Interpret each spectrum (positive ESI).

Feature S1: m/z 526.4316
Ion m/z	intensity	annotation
45.0337	80	C2H5O+
89.0599	100
107.0849	11	C8H11+
133.0842	7
278.9142	7
298.9704	19
341.2086	13
Call: Best ion formula, uncertain: C27H60NO8+. tR 8.1 min.
Candidates for C27H56O8 [M+NH4]+, with the chance of each: CCCCCCCCCCCCCOCCOCCOCCOCCOCCOCCOCCO (0.20) | other (0.80)

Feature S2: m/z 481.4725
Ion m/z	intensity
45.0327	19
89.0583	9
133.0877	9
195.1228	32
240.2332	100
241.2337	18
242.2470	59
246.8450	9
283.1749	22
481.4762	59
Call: Small ions: 89.0583 C4H9O2+, 45.0327 C2H5O+. No formula scored well. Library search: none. tR 8.1 min.

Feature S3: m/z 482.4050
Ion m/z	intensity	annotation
133.0856	49
177.2123	10
283.1759	100	C12H27O7+
421.3472	11
421.9989	15
465.3753	11	C25H53O7+ loss of NH3
474.8551	9
479.8741	8
480.4112	13
482.4065	96	precursor
Call: Likely formula C25H52O7 ([M+NH4]+, ion C25H56NO7+). This scan alone may not settle the call. tR 8.1 min.
Candidates for C25H52O7 [M+NH4]+, with the chance of each: CCCCCCCCCCCCCOCCOCCOCCOCCOCCOCCO (0.18) | CCCCCCCCCCCC(C)OCCOCCOCCOCCOCCOCCO (in silico) (0.06) | other (0.76)

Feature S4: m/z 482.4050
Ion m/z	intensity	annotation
43.0175	16	C2H3O+
45.0328	100	C2H5O+
60.0430	14
88.0756	10
89.0596	52
241.2368	10
Call: Best ion formula, uncertain: C25H56NO7+. tR 8.1 min.
Candidates for C25H52O7 [M+NH4]+, with the chance of each: CCCCCCCCCCCCCOCCOCCOCCOCCOCCOCCO (0.48) | other (0.52)

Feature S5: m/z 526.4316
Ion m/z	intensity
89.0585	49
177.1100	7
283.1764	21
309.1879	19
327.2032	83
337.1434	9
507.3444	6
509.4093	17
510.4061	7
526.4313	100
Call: Composition C27H60NO8+; not identified further. This scan alone may not settle the call. tR 8.1 min.

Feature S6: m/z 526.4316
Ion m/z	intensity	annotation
45.0333	100	C2H5O+
45.0646	4
87.0422	7
89.0597	36
158.9024	9
239.2596	13
Call: Best ion formula, uncertain: C27H60NO8+. This scan alone may not settle the call. tR 8.1 min.
Candidates for C27H56O8 [M+NH4]+, with the chance of each: CCCCCCCCCCCCCOCCOCCOCCOCCOCCOCCOCCO (0.11) | CCCCCCCCCCCC(C)OCCOCCOCCOCCOCCOCCOCCO (in silico) (0.03) | CC(C)CCCCCCCCCCOCCOCCOCCOCCOCCOCCOCCO (0.03) | other (0.83)

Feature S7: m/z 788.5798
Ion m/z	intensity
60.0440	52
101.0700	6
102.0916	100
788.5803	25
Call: Small ions: 102.0916 C5H12NO+, 101.0700 C4H9N2O+, 60.0440 C2H6NO+. No formula scored well. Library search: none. tR 8.2 min.

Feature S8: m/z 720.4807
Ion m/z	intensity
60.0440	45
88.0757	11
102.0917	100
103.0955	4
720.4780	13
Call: Small ions: 102.0917 C5H12NO+, 88.0757 C4H10NO+, 60.0440 C2H6NO+. Formula candidates: C37H71NO10P+, score 0.34. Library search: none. tR 8.2 min.

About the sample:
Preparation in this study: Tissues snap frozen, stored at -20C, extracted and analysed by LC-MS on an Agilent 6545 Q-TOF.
Run details: material: thapsigargicin; run type: standard
Project: Thapsia Chemical Defense
